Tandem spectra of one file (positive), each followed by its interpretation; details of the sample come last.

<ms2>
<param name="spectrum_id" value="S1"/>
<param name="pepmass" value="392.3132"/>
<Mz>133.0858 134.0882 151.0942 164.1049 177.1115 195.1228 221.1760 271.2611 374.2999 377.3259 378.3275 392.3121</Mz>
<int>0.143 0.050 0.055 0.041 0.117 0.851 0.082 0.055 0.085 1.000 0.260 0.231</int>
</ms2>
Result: Tentative composition C24H42NO3+. This scan alone may not settle the call. Some main peaks are unassigned, so the spectrum may be mixed. RT = 7.4 min

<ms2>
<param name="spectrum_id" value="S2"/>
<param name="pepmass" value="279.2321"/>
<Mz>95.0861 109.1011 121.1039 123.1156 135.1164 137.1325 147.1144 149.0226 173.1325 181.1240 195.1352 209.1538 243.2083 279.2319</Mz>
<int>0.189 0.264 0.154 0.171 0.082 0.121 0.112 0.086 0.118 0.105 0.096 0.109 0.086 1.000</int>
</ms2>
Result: Composition C18H31O2+; not identified further. This scan alone may not settle the call. RT = 7.5 min

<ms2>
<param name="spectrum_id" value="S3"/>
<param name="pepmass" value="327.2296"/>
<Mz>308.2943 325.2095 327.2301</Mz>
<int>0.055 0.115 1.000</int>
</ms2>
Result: Tentative composition C20H32NaO2+. This scan alone may not settle the call. RT = 7.5 min

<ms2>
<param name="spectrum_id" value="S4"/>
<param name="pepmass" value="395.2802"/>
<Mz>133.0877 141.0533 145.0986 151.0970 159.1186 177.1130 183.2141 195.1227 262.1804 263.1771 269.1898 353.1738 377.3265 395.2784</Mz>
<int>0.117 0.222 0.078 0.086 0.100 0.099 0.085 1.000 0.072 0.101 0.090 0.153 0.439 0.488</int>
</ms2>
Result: Tentative composition C23H39O5+. Another ion of the same compound would help confirm this. RT = 7.5 min

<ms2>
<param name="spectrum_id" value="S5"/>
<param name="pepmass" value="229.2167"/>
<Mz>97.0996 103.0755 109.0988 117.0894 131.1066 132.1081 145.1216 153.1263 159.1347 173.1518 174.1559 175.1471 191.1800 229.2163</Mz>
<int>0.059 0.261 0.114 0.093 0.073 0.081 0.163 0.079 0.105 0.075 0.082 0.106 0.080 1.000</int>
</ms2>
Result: C14H29O2+; most likely C14H28O2 as [M+H]+. No structure assigned. RT = 7.5 min

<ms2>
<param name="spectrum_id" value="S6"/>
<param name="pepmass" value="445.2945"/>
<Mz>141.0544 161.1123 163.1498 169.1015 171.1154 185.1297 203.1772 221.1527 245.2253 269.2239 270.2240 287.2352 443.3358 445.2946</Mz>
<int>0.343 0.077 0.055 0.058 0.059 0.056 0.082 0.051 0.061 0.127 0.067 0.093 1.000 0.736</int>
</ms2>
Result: Tentative composition C27H41O5+. This scan alone may not settle the call. RT = 7.6 min

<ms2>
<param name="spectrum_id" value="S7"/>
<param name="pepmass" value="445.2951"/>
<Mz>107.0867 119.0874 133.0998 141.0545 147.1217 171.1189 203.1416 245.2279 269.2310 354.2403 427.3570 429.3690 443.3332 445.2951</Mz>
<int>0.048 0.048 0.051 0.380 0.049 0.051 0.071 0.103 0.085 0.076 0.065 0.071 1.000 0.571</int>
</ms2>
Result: Tentative composition C27H41O5+. This scan alone may not settle the call. RT = 7.6 min

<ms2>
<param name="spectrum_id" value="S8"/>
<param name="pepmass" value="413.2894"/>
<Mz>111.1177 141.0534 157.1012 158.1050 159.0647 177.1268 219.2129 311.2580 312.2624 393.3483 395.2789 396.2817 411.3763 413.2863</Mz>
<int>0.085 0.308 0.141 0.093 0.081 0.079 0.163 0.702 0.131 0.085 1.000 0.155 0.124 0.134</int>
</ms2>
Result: Tentative composition C23H41O6+. RT = 7.6 min.
Annotated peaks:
  m/z 111.1177 C8H15+
  m/z 141.0534 C7H9O3+
  m/z 157.1012 C12H13+
  m/z 159.0647 C7H11O4+
  m/z 177.1268 C12H17O+
  m/z 311.2580 C19H35O3+
  m/z 395.2789 C23H39O5+
  m/z 413.2863 C23H41O6+ precursor

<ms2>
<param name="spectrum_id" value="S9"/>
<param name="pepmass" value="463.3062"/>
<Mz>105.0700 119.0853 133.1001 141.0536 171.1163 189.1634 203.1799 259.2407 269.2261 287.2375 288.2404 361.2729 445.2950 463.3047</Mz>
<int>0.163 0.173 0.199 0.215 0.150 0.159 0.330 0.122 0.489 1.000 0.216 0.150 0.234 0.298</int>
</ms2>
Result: Tentative composition C27H43O6+. RT = 7.7 min.
Annotated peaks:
  m/z 105.0700 C8H9+
  m/z 119.0853 C9H11+
  m/z 133.1001 C10H13+
  m/z 141.0536 C7H9O3+
  m/z 171.1163 C13H15+
  m/z 189.1634 C14H21+
  m/z 203.1799 C15H23+
  m/z 259.2407 C19H31+
  m/z 269.2261 C20H29+
  m/z 287.2375 C20H31O+
  m/z 361.2729 C23H37O3+
  m/z 445.2950 C27H41O5+
  m/z 463.3047 C27H43O6+ precursor

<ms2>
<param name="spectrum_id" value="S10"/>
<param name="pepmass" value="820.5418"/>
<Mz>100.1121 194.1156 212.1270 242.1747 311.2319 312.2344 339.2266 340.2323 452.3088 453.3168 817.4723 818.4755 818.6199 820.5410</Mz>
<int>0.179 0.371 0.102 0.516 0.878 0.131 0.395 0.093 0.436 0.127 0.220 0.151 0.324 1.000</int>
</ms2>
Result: By mass alone: 100.1121 C6H14N+. Formula: undetermined. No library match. RT = 7.7 min

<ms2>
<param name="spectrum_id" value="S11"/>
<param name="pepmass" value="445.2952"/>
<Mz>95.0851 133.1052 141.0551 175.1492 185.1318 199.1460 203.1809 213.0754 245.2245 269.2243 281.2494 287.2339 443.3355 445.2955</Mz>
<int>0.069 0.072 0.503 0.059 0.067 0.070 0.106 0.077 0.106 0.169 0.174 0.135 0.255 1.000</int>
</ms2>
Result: Tentative composition C27H41O5+. This scan alone may not settle the call. RT = 7.7 min

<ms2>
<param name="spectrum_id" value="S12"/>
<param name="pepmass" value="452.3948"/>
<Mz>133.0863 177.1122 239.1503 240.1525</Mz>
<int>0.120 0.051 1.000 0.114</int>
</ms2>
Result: Tentatively CCCCCCCCCCCCCCOCCOCCOCCOCCOCCO or a related isomer (C24H50O6, [M+NH4]+). Likely class: Organooxygen compounds. (p = 0.51). RT = 7.8 min.
Annotated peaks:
  m/z 239.1503 C10H23O6+
Ranked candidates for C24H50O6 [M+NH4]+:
  CCCCCCCCCCCCCCOCCOCCOCCOCCOCCO (43%)
  CCCCCCCCCCCCC(C)OCCOCCOCCOCCOCCO (in silico) (5%)
  something else (52%)

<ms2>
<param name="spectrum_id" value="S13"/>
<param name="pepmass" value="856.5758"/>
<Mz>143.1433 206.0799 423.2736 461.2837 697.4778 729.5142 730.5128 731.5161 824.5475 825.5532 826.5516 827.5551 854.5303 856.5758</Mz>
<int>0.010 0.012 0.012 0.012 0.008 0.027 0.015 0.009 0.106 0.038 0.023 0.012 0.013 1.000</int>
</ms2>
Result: Tentative composition C44H83NNaO13+. (p = 0.51). RT = 7.8 min.
Annotated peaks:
  m/z 143.1433 C9H19O+
  m/z 730.5128 C39H72NO11+
  m/z 824.5475 C43H79NNaO12+
  m/z 856.5758 C44H83NNaO13+ precursor

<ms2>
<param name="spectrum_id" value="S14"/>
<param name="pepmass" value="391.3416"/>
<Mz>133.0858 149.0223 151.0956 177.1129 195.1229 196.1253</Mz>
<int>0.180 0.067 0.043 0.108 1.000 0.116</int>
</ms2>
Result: Tentatively 2-[2-[2-(2-tetradecoxyethoxy)ethoxy]ethoxy]ethanol, CCCCCCCCCCCCCCOCCOCCOCCOCCO or a related isomer (C22H46O5, [M+H]+). Likely class: Organooxygen compounds. (p = 0.59). RT = 7.9 min.
Annotated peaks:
  m/z 151.0956 C6H15O4+
  m/z 195.1229 C8H19O5+
Ranked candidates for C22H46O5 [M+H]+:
  2-[2-[2-(2-tetradecoxyethoxy)ethoxy]ethoxy]ethanol, CCCCCCCCCCCCCCOCCOCCOCCOCCO (59%)
  something else (41%)

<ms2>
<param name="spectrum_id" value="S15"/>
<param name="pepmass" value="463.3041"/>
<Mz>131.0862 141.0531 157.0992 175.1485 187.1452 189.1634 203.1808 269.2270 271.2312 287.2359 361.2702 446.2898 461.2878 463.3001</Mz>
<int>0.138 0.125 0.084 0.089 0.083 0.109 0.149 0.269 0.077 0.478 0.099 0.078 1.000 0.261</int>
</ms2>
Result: Tentative composition C27H43O6+. This scan alone may not settle the call. RT = 7.9 min

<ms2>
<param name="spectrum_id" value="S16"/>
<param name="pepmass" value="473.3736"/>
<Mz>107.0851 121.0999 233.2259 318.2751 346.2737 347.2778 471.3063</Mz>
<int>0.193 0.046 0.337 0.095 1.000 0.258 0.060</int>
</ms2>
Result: Tentative composition C29H49N2O3+. (p = 0.68). RT = 7.9 min.
Annotated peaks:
  m/z 107.0851 C8H11+
  m/z 233.2259 C17H29+
  m/z 346.2737 C22H36NO2+

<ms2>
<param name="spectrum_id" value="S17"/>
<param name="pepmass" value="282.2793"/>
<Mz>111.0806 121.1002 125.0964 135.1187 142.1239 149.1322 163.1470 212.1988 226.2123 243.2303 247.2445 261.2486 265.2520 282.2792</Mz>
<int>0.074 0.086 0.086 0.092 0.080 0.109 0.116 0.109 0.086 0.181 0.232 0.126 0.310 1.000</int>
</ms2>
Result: Composition C18H36NO+; not identified further. This scan alone may not settle the call. RT = 8.0 min

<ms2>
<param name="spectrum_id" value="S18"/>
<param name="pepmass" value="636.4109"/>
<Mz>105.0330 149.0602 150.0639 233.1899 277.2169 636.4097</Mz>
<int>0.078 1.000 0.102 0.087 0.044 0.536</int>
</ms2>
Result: C35H58NO9+; most likely C35H54O9 as [M+NH4]+. No structure assigned. Likely class: Benzene and substituted derivatives. (p = 0.89). RT = 8.0 min.
Annotated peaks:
  m/z 105.0330 C7H5O+
  m/z 149.0602 C9H9O2+
  m/z 233.1899 C16H25O+
  m/z 277.2169 C18H29O2+
  m/z 636.4097 C35H58NO9+ precursor
Ranked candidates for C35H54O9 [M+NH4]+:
  CC(C)(C)CC(C)(C)c1ccc(OCCOCCOCCOCCOCCOCCOCCOC(=O)c2ccccc2)cc1 (in silico) (17%)
  CCCCCCCCc1ccc(OCCOCCOCCOCCOCCOCCOCCOC(=O)c2ccccc2)cc1 (4%)
  something else (79%)

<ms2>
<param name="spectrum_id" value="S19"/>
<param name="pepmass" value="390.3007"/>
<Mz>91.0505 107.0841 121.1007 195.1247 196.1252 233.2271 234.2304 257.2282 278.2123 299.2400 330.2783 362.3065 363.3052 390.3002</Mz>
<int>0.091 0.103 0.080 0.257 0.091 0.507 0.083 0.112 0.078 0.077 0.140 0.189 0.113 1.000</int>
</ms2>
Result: Tentative composition C24H40NO3+. This scan alone may not settle the call. (p = 0.72). RT = 8.0 min.
Annotated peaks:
  m/z 121.1007 C9H13+
  m/z 195.1247 C11H17NO2+•
  m/z 233.2271 C17H29+
  m/z 278.2123 C17H28NO2+
  m/z 330.2783 C22H36NO+
  m/z 362.3065 C23H40NO2+
  m/z 390.3002 C24H40NO3+ precursor

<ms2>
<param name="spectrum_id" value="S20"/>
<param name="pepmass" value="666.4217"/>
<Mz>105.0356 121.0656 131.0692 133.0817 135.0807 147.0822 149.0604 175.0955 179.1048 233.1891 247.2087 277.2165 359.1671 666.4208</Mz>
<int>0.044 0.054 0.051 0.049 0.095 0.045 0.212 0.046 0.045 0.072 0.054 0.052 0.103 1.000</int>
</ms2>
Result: By mass alone: 121.0656 C8H9O+. Formula: undetermined. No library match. RT = 8.0 min

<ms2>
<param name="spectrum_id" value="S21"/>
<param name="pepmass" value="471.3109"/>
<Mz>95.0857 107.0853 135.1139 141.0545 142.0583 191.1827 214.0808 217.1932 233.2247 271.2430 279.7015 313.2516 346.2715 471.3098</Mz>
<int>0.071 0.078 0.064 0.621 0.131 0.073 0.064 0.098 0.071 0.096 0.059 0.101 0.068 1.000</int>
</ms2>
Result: Tentative composition C29H43O5+. Another ion of the same compound would help confirm this. (p = 0.72). RT = 8.0 min.
Annotated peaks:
  m/z 95.0857 C7H11+
  m/z 107.0853 C8H11+
  m/z 141.0545 C7H9O3+
  m/z 233.2247 C17H29+
  m/z 271.2430 C20H31+
  m/z 313.2516 C22H33O+

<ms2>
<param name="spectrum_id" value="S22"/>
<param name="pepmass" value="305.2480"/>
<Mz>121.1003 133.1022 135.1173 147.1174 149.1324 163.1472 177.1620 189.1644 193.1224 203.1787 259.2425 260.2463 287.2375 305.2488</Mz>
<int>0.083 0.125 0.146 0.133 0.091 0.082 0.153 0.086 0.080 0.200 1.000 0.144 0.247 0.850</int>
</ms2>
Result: C20H33O2+; most likely C20H32O2 as [M+H]+. No structure assigned. (p = 0.79). RT = 8.0 min.
Annotated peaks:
  m/z 121.1003 C9H13+
  m/z 133.1022 C10H13+
  m/z 135.1173 C10H15+
  m/z 147.1174 C11H15+
  m/z 149.1324 C11H17+
  m/z 163.1472 C12H19+
  m/z 189.1644 C14H21+
  m/z 193.1224 C12H17O2+
  m/z 203.1787 C15H23+
  m/z 259.2425 C19H31+
  m/z 287.2375 C20H31O+
  m/z 305.2488 C20H33O2+ precursor
Ranked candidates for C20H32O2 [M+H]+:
  8-Abietenic acid, CC(C)C1CCC2=C(CCC3C(C)(C(=O)O)CCCC23C)C1 (15%)
  Copalic acid, C=C1CCC2C(C)(C)CCCC2(C)C1CCC(C)=CC(=O)O (10%)
  Dihydroisopimaric acid, CCC1(C)CCC2C(=CCC3C(C)(C(=O)O)CCCC23C)C1 (4%)
  something else (71%)

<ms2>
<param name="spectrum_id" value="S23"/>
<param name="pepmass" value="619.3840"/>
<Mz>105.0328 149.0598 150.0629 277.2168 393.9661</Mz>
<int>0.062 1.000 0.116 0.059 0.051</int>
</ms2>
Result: Tentatively CCCCCCCCc1ccc(OCCOCCOCCOCCOCCOCCOCCOC(=O)c2ccccc2)cc1 (C35H54O9, [M+H]+). Likely class: Benzene and substituted derivatives. (p = 0.60). RT = 8.0 min.
Annotated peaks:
  m/z 105.0328 C7H5O+
  m/z 149.0598 C9H9O2+
  m/z 277.2168 C18H29O2+
Ranked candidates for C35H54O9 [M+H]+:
  CCCCCCCCc1ccc(OCCOCCOCCOCCOCCOCCOCCOC(=O)c2ccccc2)cc1 (60%)
  something else (40%)

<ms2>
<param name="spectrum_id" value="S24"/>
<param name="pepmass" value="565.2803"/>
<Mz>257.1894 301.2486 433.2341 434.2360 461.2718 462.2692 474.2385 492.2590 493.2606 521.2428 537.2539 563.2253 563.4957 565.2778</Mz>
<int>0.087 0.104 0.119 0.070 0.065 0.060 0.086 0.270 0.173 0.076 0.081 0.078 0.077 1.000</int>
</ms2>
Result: Tentative composition C34H37N4O4+. Likely class: Tetrapyrroles and derivatives. (p = 0.51). RT = 8.1 min.
Annotated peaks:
  m/z 257.1894 C18H25O+
  m/z 433.2341 C28H33O4+
  m/z 434.2360 C30H30N2O+•
  m/z 461.2718 C31H33N4+
  m/z 462.2692 C32H34N2O+•
  m/z 474.2385 C28H32N3O4+
  m/z 493.2606 C31H33N4O2+
  m/z 521.2428 C33H33N2O4+
  m/z 565.2778 C34H37N4O4+ precursor

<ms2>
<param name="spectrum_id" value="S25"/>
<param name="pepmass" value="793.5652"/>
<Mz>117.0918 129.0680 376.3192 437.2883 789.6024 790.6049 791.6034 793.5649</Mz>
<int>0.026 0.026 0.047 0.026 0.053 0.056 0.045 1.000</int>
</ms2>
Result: Tentative composition C40H82NaO13+. Another ion of the same compound would help confirm this. RT = 8.2 min

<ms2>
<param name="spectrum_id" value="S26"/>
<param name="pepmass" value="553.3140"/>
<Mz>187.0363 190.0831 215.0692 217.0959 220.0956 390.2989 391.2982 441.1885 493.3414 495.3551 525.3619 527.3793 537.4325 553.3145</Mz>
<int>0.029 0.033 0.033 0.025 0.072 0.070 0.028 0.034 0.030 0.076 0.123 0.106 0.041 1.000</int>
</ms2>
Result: Composition C31H46NaO7+; not identified further. Another ion of the same compound would help confirm this. RT = 8.2 min

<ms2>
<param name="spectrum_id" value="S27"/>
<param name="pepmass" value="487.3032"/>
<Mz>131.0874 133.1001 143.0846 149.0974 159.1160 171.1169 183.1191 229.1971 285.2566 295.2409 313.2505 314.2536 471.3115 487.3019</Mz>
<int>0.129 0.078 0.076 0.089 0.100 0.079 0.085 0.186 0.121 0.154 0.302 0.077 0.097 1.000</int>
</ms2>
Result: Tentative composition C27H44NaO6+. This scan alone may not settle the call. (p = 0.71). RT = 8.2 min.
Annotated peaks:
  m/z 133.1001 C10H13+
  m/z 143.0846 C11H11+
  m/z 159.1160 C12H15+
  m/z 171.1169 C13H15+
  m/z 487.3019 C27H44NaO6+ precursor

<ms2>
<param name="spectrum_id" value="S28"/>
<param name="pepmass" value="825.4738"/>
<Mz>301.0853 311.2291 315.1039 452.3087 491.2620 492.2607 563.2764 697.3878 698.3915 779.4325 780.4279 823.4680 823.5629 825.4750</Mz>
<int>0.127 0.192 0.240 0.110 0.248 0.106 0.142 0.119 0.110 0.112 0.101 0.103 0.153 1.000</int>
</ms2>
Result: Precursor loses C2H6O to 779.4325. Formula: undetermined. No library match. RT = 8.3 min

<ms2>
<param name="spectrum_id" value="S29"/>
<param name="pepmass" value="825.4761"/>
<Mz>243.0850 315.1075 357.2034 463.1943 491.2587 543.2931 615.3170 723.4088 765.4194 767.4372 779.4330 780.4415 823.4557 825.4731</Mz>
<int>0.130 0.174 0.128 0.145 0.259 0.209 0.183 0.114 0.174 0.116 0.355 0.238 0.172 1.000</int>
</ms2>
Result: Precursor loses C2H6O to 779.4330. Formula: undetermined. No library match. RT = 8.3 min

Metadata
Sample origin: Cyanobacteria
Acquired on: maXis
Title: Cyanobacteria Plate 32 33 34
Keywords: cyanobacterial extracts
